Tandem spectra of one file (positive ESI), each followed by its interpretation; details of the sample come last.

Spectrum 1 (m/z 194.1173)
# S [above 25% of base peak]
71.9521,135.0439 [C8H7O2+ (C3H9N lost)],194.1174 [precursor]
# M [5-25%]
58.0656 [C3H8N+],111.9682,112.9666,112.9783,129.9790,130.9888,148.9767
# W [below 5%]
70.9421,107.0491 [C7H7O+ (C4H9NO lost)],130.9665,136.0472
What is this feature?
C11H16NO2+; most likely C11H16NO2 as [M]+. No structure assigned. RT = 396 s.
Ranked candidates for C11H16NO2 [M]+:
(4-carboxyphenyl)methyl-trimethylazanium, C[N+](C)(C)Cc1ccc(C(=O)O)cc1, p=0.48
(3-carboxyphenyl)methyl-trimethylazanium, C[N+](C)(C)Cc1cccc(C(=O)O)c1, p=0.03
none of these, p=0.49

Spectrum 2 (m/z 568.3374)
# S [above 25% of base peak]
104.1070 [C5H14NO+]
# M [5-25%]
86.0965 [C5H12N+],146.9814,509.2650 [C27H42O7P+ (C3H9N lost)]
Annotation?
Likely the lipid LPC 22:6 (C30H50NO7P, [M+H]+). This scan alone may not settle the call. RT = 376 s

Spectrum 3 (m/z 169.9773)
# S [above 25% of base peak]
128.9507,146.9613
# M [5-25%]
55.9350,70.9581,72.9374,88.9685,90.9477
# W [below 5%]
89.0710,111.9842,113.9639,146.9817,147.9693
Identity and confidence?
Reads as inorganic or metal-containing ion. RT = 378 s

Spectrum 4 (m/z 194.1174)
# S [above 25% of base peak]
135.0440 [C8H7O2+ (C3H9N lost)],194.1175 [precursor]
# M [5-25%]
58.0656 [C3H8N+],71.9522,111.9682,112.9784,129.9791,130.9888
# W [below 5%]
70.9420,107.0491 [C7H7O+ (C4H9NO lost)],111.9840,112.9668,130.9664,130.9761,130.9780,136.0475,148.9770
Annotation?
C11H16NO2+; most likely C11H16NO2 as [M]+. No structure assigned. RT = 375 s.
Ranked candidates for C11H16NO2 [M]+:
(4-carboxyphenyl)methyl-trimethylazanium, C[N+](C)(C)Cc1ccc(C(=O)O)cc1, p=0.48
(3-carboxyphenyl)methyl-trimethylazanium, C[N+](C)(C)Cc1cccc(C(=O)O)c1, p=0.03
none of these, p=0.49

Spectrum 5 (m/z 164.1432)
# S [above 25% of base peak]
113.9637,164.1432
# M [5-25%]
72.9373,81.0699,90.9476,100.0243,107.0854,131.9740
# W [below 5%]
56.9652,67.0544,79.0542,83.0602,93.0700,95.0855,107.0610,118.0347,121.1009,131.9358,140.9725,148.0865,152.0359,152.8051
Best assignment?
Reads as inorganic or metal-containing ion. This scan alone may not settle the call. RT = 387 s

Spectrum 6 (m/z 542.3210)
# S [above 25% of base peak]
86.0967 [C5H12N+],146.9818 [C2H5NaO4P+],337.2742 [C21H37O3+],483.2474 [C23H41NaO7P+ (C3H9N lost)]
# M [5-25%]
58.8964,69.0703 [C5H9+],95.0856 [C7H11+],96.8960,104.1074 [C5H14NO+],318.3716
What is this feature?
C26H50NNaO7P+; most likely C26H50NO7P as [M+Na]+. No structure assigned. Class: Glycerophospholipids. RT = 357 s

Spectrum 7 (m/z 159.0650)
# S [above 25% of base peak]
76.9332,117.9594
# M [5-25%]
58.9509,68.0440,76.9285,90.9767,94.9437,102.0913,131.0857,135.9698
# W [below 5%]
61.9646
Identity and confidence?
Reads as inorganic or metal-containing ion. RT = 398 s

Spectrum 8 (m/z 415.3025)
# S [above 25% of base peak]
115.0365 [C3H8NaO3+],415.3029 [precursor]
# W [below 5%]
111.8562,147.1676,195.8847,408.9440
Which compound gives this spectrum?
Tentative composition C21H44NaO6+. RT = 382 s

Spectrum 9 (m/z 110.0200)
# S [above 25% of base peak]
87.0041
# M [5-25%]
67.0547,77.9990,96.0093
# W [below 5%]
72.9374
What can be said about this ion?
Reads as magnesium adduct ion (MgC2H4N3O+). This scan alone may not settle the call. RT = 378 s

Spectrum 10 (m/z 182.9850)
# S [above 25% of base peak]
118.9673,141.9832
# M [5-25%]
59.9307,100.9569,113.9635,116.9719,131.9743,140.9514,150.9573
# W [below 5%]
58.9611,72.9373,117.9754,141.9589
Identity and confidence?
Reads as inorganic or metal-containing ion. RT = 384 s

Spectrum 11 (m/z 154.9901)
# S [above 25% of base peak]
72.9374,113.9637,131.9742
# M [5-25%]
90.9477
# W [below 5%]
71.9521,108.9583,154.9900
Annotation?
Reads as inorganic or metal-containing ion. RT = 359 s

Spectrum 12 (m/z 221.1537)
# S [above 25% of base peak]
138.9590,156.9696,161.1325 [C12H17+ (C2H4O2 lost)],221.1538 [precursor]
# M [5-25%]
72.9375,95.0853 [C7H11+],105.0697 [C8H9+],113.9635,119.0856 [C9H11+],133.1012 [C10H13+ (C4H8O2 lost)],159.1172 [C12H15+ (C2H6O2 lost)],175.1483 [C13H19+ (CH2O2 lost)],203.1434 [C14H19O+ (H2O lost)]
# W [below 5%]
90.9477,93.0700,107.0855 [C8H11+],131.9746,133.9537,157.1018,162.1355,185.1320 [C14H17+ (2 H2O lost)],193.1594 [C13H21O+ (CO lost)]
Which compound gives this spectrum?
C14H21O2+; most likely C14H20O2 as [M+H]+. No structure assigned. RT = 381 s

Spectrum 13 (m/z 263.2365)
# S [above 25% of base peak]
67.0545 [C5H7+],81.0700 [C6H9+],95.0855 [C7H11+],109.1012 [C8H13+],245.2259 [C18H29+ (H2O lost)],263.2367 [precursor]
# M [5-25%]
57.0703 [C4H9+],69.0701 [C5H9+],83.0855 [C6H11+],93.0697 [C7H9+],97.1012 [C7H13+],107.0854 [C8H11+],119.0854 [C9H11+],121.1012 [C9H13+],123.1168 [C9H15+],133.1009 [C10H13+],135.1171 [C10H15+],147.1168 [C11H15+],149.1329 [C11H17+],161.1322 [C12H17+],163.1475 [C12H19+],175.1482 [C13H19+ (C5H12O lost)]
What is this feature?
The ion is C18H31O+. Class: Fatty Acyls. RT = 386 s

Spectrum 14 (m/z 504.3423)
# S [above 25% of base peak]
86.0966 [C5H12N+],104.1069 [C5H14NO+],445.2687 [C21H43NaO6P+ (C3H9N lost)]
# M [5-25%]
146.9817 [C2H5NaO4P+],446.2729,504.3440 [precursor]
# W [below 5%]
52.9933,74.0701,83.0456,101.1361,137.8532,178.8625,197.0159,217.8509,268.7068
What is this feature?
Tentatively the lipid LPC O-16:0 (C24H52NO6P, [M+Na]+). RT = 385 s

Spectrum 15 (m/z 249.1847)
# S [above 25% of base peak]
193.1218 [C12H17O2+ (C4H8 lost)],249.1849 [precursor]
# M [5-25%]
57.0704 [C4H9+],203.1799 [C15H23+ (CH2O2 lost)]
# W [below 5%]
54.9988,67.8838,73.9023
What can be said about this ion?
C16H25O2+; most likely C16H24O2 as [M+H]+. No structure assigned. RT = 379 s.
Ranked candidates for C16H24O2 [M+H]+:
3',5'-Bis(tert-butyl)-4'-hydroxyacetophenone, CC(=O)c1cc(C(C)(C)C)c(O)c(C(C)(C)C)c1, p=0.43
4-tert-butyl-3-methoxy-2-(3-methylbut-2-enyl)phenol, COc1c(C(C)(C)C)ccc(O)c1CC=C(C)C, p=0.17
Cc1cc(C(C)(C)C(=O)O)cc(C(C)(C)C)c1C (in silico), p=0.04
none of these, p=0.36

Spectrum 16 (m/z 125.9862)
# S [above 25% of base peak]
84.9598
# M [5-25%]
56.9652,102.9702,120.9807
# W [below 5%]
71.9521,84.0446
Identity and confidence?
Reads as calcium adduct ion (CaC3H4NO2+). RT = 354 s

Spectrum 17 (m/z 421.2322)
# S [above 25% of base peak]
146.9818 [C2H5NaO4P+],321.1417,421.2326 [precursor]
# M [5-25%]
203.0441 [C6H13NaO4P+],221.0559 [C6H15NaO5P+]
# W [below 5%]
55.0675,59.9459,79.8874,98.0794,103.0863,160.9690,161.0007
Annotation?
Tentatively Tri(butoxyethyl)phosphate, CCCCOCCOP(=O)(OCCOCCCC)OCCOCCCC (C18H39O7P, [M+Na]+). This scan alone may not settle the call. RT = 393 s.
Ranked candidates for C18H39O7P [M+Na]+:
Tri(butoxyethyl)phosphate, CCCCOCCOP(=O)(OCCOCCCC)OCCOCCCC, p=0.76
none of these, p=0.24

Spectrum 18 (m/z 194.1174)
# S [above 25% of base peak]
135.0440 [C8H7O2+ (C3H9N lost)],194.1175 [precursor]
# M [5-25%]
58.0656 [C3H8N+],71.9522,111.9684,112.9667,112.9784,129.9790,130.9889,148.9771
# W [below 5%]
70.9420,107.0490 [C7H7O+ (C4H9NO lost)],130.9665,136.0473
Which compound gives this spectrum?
C11H16NO2+; most likely C11H16NO2 as [M]+. No structure assigned. RT = 353 s.
Ranked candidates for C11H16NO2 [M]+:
(4-carboxyphenyl)methyl-trimethylazanium, C[N+](C)(C)Cc1ccc(C(=O)O)cc1, p=0.48
(3-carboxyphenyl)methyl-trimethylazanium, C[N+](C)(C)Cc1cccc(C(=O)O)c1, p=0.03
none of these, p=0.49

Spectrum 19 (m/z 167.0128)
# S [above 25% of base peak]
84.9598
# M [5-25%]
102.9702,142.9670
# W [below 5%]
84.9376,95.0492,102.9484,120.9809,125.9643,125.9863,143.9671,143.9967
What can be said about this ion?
Reads as inorganic or metal-containing ion. RT = 371 s

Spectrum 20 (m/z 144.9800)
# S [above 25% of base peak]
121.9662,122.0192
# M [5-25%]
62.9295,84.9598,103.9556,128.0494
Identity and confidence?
Reads as inorganic or metal-containing ion. RT = 354 s

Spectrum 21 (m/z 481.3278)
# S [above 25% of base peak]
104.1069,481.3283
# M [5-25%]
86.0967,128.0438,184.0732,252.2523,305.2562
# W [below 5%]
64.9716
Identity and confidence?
The ion is C29H46NaO4+. This ion alone may not settle the call. RT = 390 s

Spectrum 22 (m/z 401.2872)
# S [above 25% of base peak]
115.0367 [C3H8NaO3+],401.2877 [precursor]
# W [below 5%]
309.2411,374.3971,383.3293
What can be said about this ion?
C20H42NaO6+; most likely C20H42O6 as [M+Na]+. No structure assigned. RT = 363 s

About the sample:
Organism: Rattus
MS platform: Q Exactive
Study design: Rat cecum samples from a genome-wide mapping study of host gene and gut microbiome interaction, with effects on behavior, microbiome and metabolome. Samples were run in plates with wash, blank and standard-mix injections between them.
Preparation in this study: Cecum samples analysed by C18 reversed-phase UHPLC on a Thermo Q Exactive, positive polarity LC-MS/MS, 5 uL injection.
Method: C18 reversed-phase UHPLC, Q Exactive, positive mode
Material: cecum
Data set: SEED - Rat Cecum
Tags: SEED, CMI, rat, cecum
